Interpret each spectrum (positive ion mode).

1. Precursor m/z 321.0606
strong (>30%): 231.065 [C13H11O4+] 277.071 [C14H13O6+] 303.050 [C15H11O7+] 321.060 [C15H13O8+ (precursor)]
medium (5-30%): 175.075 [C11H11O2+] 203.070 [C12H11O3+] 204.078 205.086 [C12H13O3+] 213.127 229.050 [C13H9O4+] 231.138 232.069 233.081 [C13H13O4+] 257.045 [C14H9O5+] 275.055 [C14H11O6+] 280.050
weak (<5%): 107.086 145.065 154.086 191.070 213.055 221.081 226.951 259.061 [C14H11O5+] 278.074 279.042 303.166 304.053
Interpretation: Tentatively alternarian acid, COc1cc(O)c(C(=O)O)c(-c2c(C)cc(C(=O)O)oc2=O)c1 or a related isomer (C15H12O8, [M+H]+). Estimated probability 0.50. Elutes at 5.1 min.

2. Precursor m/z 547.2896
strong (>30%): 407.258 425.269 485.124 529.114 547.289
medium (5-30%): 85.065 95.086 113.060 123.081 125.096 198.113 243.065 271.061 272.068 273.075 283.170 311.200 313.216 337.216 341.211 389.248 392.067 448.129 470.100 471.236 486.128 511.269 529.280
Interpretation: Tentative composition C30H43O9+. This scan alone may not settle the call. Elutes at 5.2 min.

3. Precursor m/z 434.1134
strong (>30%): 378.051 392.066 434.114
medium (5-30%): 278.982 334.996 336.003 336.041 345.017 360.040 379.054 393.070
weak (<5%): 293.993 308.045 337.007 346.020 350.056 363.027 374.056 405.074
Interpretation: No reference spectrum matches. No formula scored well. Neutral losses: C3H6 to 392.066, C4H8 to 378.051. Elutes at 5.0 min.

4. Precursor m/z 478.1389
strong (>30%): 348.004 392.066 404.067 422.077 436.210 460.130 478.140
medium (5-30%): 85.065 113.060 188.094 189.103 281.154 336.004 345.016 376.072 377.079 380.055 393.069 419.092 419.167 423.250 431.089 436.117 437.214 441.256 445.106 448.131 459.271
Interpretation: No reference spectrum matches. No formula scored well. Neutral losses: C4H8 to 422.077. Small ions: 113.060 C6H9O2+, 85.065 C5H9O+. Elutes at 5.2 min.

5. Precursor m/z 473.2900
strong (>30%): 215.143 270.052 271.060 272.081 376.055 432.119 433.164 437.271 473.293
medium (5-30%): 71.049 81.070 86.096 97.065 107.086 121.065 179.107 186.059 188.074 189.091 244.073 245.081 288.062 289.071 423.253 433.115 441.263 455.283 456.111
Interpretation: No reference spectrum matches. No formula scored well. Neutral losses: CH4O to 441.263. Small ions: 121.065 C8H9O+, 107.086 C8H11+, 97.065 C6H9O+, 86.096 C5H12N+, 81.070 C6H9+, 71.049 C4H7O+. Commonly read as 86.096 (leucine or isoleucine immonium), though other structures fit. Elutes at 5.1 min.

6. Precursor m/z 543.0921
strong (>30%): 203.034 [C11H7O4+] 245.045 [C13H9O5+]
medium (5-30%): 175.039 [C10H7O3+] 246.048 297.039 [C16H9O6+] 298.047 [C16H10O6+•] 299.054 325.034 [C17H9O7+] 455.076 [C26H15O8+] 483.071 [C27H15O9+] 515.098 [C28H19O10+] 525.081 [C29H17O10+] 543.094 [C29H19O11+ (precursor)]
weak (<5%): 204.037 279.029 326.037 337.034 338.041 469.094 473.087 [C26H17O9+] 497.088 [C28H17O9+] 501.282 507.070
Interpretation: Ion C29H19O11+, likely [M+H]+ of C29H18O11; structure open. Estimated probability 0.89. Elutes at 5.1 min.

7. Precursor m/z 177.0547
strong (>30%): 149.023 [C8H5O3+]
medium (5-30%): 150.027 177.055 [C10H9O3+ (precursor)]
weak (<5%): 119.049 160.039
Interpretation: Likely Monoethyl phthalate, CCOC(=O)c1ccccc1C(=O)O (C10H10O4, [M+H-H2O]+). Estimated probability 0.75. Elutes at 5.2 min.
Candidates for C10H10O4 [M+H-H2O]+, with the chance of each: Monoethyl phthalate, CCOC(=O)c1ccccc1C(=O)O: 75% | something else: 25%

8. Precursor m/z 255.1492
strong (>30%): 134.060 [C8H8NO+] 255.149 [C16H19N2O+ (precursor)]
medium (5-30%): 148.076 [C9H10NO+] 240.126 [C15H16N2O+•]
weak (<5%): 57.070 69.070 81.070 83.086 93.070 95.086 [C7H11+] 107.086 109.101 135.064 135.117 149.080 149.133 172.097 195.138 196.076 [C13H10NO+] 213.131 214.047 214.107 223.122 227.954 239.118 241.130
Interpretation: Tentatively N,N-dimethyl-4-[4-(methylamino)benzoyl]aniline, CNc1ccc(C(=O)c2ccc(N(C)C)cc2)cc1 (C16H18N2O, [M+H]+). Estimated probability 0.63. Elutes at 5.2 min.
Candidates for C16H18N2O [M+H]+, with the chance of each: N,N-dimethyl-4-[4-(methylamino)benzoyl]aniline, CNc1ccc(C(=O)c2ccc(N(C)C)cc2)cc1: 63% | something else: 37%

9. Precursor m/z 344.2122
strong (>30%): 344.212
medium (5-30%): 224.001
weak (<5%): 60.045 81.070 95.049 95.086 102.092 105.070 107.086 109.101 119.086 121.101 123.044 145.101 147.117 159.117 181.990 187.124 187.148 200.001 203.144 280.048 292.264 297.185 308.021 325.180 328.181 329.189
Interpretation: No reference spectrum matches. No formula scored well. Small ions: 159.117 C12H15+, 147.117 C11H15+, 145.101 C11H13+, 123.044 C7H7O2+, 121.101 C9H13+, 119.086 C9H11+, 109.101 C8H13+, 107.086 C8H11+, 105.070 C8H9+, 102.092 C5H12NO+, 95.086 C7H11+, 95.049 C6H7O+, 81.070 C6H9+, 60.045 C2H6NO+. Elutes at 5.3 min.

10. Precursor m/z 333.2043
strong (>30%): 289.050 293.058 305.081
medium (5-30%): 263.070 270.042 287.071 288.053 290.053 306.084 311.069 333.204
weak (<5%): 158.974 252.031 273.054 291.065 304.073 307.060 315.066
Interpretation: Composition C18H30NaO4+; not identified further. This scan alone may not settle the call. Elutes at 5.2 min.

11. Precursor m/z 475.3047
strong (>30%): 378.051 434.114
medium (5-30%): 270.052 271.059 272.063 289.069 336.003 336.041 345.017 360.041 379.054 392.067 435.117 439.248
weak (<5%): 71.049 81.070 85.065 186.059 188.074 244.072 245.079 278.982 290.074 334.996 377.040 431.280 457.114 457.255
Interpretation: Composition C28H43O6+; not identified further. This scan alone may not settle the call. Much of the strong signal is not assigned to this ion. Elutes at 5.1 min.

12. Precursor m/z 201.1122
strong (>30%): 137.096 [C9H13O+] 148.052 155.096 157.058 165.091 [C10H13O2+] 183.103 201.113 [C10H17O4+ (precursor)]
medium (5-30%): 57.070 [C4H9+] 79.054 [C6H7+] 93.070 [C7H9+] 95.086 [C7H11+] 109.101 [C8H13+] 119.086 [C9H11+] 121.065 [C8H9O+] 121.101 [C9H13+] 123.044 [C7H7O2+] 123.080 [C8H11O+] 127.028 127.065 141.044 144.055 146.051 147.080 [C10H11O+] 153.091 [C9H13O2+] 154.095 158.053 182.108 198.008
Interpretation: Ion C10H17O4+, likely [M+H]+ of C10H16O4; structure open. Estimated probability 0.79. Elutes at 5.0 min.

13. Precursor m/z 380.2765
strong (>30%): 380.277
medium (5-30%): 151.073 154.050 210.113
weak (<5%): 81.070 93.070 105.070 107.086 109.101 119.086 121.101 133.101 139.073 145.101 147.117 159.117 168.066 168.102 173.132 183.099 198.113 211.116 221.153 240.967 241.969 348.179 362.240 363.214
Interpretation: Tentative composition C20H39NNaO4+. Another ion of the same compound would help confirm this. Elutes at 5.1 min.

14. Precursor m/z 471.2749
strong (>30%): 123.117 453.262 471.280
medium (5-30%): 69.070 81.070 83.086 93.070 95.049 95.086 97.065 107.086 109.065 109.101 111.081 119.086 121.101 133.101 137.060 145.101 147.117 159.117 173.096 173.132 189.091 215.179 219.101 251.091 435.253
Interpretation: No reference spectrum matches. No formula scored well. Small ions: 173.132 C13H17+, 159.117 C12H15+, 147.117 C11H15+, 145.101 C11H13+, 137.060 C8H9O2+, 133.101 C10H13+, 123.117 C9H15+, 121.101 C9H13+, 119.086 C9H11+, 111.081 C7H11O+, 109.101 C8H13+, 109.065 C7H9O+, 107.086 C8H11+, 97.065 C6H9O+, 95.086 C7H11+, 95.049 C6H7O+, 93.070 C7H9+, 83.086 C6H11+, 81.070 C6H9+, 69.070 C5H9+. Elutes at 5.2 min.

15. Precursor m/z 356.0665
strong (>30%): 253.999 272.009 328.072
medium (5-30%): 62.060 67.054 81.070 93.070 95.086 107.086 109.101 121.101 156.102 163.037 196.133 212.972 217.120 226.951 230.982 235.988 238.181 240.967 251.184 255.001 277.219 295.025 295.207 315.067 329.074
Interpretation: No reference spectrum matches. No formula scored well. Neutral losses: CO to 328.072. Small ions: 156.102 C8H14NO2+, 121.101 C9H13+, 109.101 C8H13+, 107.086 C8H11+, 95.086 C7H11+, 93.070 C7H9+, 81.070 C6H9+, 67.054 C5H7+, 62.060 C2H8NO+. Elutes at 5.2 min.

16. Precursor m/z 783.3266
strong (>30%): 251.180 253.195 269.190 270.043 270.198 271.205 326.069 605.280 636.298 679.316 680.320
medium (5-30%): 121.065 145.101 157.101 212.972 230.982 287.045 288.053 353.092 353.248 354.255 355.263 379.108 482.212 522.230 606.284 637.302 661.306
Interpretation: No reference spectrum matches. No formula scored well. Small ions: 157.101 C12H13+, 145.101 C11H13+, 121.065 C8H9O+. Elutes at 5.3 min.

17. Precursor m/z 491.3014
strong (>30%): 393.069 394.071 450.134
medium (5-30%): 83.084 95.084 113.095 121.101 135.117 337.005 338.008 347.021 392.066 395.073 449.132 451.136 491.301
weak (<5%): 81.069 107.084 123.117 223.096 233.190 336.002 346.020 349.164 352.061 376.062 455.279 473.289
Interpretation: Composition C28H43O7+; not identified further. This scan alone may not settle the call. Much of the strong signal is not assigned to this ion. Elutes at 5.2 min.

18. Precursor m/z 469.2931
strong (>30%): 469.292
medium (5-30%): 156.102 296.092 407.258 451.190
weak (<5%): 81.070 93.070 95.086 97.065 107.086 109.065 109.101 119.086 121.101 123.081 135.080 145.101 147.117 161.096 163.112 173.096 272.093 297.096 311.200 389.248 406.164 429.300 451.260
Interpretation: Tentative composition C27H42NaO5+. Another ion of the same compound would help confirm this. Elutes at 5.3 min.

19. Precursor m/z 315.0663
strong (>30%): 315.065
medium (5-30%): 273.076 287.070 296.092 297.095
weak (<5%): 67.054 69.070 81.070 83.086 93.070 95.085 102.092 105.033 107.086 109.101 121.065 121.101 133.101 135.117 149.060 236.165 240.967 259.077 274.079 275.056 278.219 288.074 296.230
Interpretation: Tentative composition C20H11O4+. Possibly formed in the source. Elutes at 5.1 min.

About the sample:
Sample origin: Alternaria
Mass spectrometer: Q Exactive
Preparation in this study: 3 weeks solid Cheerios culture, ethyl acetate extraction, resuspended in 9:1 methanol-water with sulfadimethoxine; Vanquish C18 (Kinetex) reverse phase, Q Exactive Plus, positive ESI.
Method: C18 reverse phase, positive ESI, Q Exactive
Material: fungal culture extract
Time: 3 weeks
Extract: ethyl acetate
Title: Chemical and Genetic Fungal Diversity
